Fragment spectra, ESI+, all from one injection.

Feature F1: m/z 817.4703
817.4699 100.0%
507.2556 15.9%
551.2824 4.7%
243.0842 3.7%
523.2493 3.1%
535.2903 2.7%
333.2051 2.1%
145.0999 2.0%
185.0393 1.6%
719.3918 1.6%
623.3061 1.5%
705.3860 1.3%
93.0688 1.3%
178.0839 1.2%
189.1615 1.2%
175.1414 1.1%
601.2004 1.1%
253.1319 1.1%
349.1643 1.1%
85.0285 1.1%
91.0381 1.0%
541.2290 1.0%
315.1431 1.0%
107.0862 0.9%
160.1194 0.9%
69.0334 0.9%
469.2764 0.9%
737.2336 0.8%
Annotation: Tentative composition C43H70NaO13+. (p = 0.57). Elutes at 2.7 min.
Assigned peaks: m/z 69.0334 C4H5O+ | m/z 85.0285 C4H5O2+ | m/z 91.0381 C3H7O3+ | m/z 93.0688 C7H9+ | m/z 107.0862 C8H11+ | m/z 145.0999 C11H13+ | m/z 315.1431 C15H23O7+ | m/z 349.1643 C19H25O6+ | m/z 541.2290 C26H37O12+ | m/z 705.3860 C38H57O12+ | m/z 719.3918 C37H60NaO12+ | m/z 817.4699 precursor

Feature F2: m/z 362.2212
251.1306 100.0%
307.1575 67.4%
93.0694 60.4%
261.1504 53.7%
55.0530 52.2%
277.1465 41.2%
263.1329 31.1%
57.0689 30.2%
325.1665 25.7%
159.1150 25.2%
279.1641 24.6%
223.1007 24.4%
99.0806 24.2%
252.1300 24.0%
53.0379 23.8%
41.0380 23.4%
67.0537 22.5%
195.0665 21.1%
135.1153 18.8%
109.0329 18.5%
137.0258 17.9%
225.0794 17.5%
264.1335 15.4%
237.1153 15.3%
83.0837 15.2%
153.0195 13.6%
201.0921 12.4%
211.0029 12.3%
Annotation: Fragments with one fitting formula: 93.0694 C7H9+, 67.0537 C5H7+, 57.0689 C4H9+, 55.0530 C4H7+, 53.0379 C4H5+, 41.0380 C3H5+. No formula scored well. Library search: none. Elutes at 3.8 min.

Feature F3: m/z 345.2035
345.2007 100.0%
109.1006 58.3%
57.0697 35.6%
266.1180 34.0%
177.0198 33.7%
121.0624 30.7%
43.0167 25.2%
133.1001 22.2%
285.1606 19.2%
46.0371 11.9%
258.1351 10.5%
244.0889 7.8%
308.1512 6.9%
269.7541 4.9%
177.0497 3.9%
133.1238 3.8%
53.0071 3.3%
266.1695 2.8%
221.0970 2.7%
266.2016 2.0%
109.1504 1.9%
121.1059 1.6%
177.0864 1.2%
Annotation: Fragments with one fitting formula: 109.1006 C8H13+, 57.0697 C4H9+, 43.0167 C2H3O+. No formula scored well. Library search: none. Elutes at 3.3 min.

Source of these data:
Organism or sample type: Thapsia garganica
Preparation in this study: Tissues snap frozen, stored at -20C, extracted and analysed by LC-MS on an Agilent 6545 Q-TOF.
Study: Thapsia Chemical Defense
